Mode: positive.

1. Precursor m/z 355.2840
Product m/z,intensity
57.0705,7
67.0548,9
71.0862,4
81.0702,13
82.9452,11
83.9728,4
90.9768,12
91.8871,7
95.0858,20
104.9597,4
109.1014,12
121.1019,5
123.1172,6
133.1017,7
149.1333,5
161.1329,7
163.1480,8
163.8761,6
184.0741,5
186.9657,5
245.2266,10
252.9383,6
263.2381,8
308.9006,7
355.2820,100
Small ions: 163.1480 C12H19+, 133.1017 C10H13+, 123.1172 C9H15+, 109.1014 C8H13+, 95.0858 C7H11+, 81.0702 C6H9+, 67.0548 C5H7+. Tentative formulas, best first: C21H39O4+ 0.37. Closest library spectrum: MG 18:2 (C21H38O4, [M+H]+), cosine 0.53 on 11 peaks; too weak to name it. RT 6.2 min.

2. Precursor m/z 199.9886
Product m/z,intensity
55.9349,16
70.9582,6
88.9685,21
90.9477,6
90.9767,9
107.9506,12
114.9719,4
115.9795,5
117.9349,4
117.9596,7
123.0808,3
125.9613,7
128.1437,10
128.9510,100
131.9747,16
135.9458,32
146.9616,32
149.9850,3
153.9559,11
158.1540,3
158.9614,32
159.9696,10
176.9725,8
Likely inorganic or metal-containing ion. Estimated probability 0.80. RT 6.2 min.

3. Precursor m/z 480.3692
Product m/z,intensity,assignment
57.0703,6,C4H9+
67.0546,3,
71.0858,4,C5H11+
81.0701,4,C6H9+
85.1013,3,
89.0598,100,
90.9767,3,
93.0699,3,
95.0856,5,C7H11+
133.0863,58,
177.1124,16,
195.1232,3,
239.1490,4,
283.1752,51,
411.3260,3,
429.3365,5,
447.3477,4,
Best ion formula, uncertain: C28H50NO5+. This spectrum alone may not be enough to confirm it. Estimated probability 0.52. RT 6.2 min.

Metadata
Organism: Homo sapiens
MS platform: Q Exactive
Study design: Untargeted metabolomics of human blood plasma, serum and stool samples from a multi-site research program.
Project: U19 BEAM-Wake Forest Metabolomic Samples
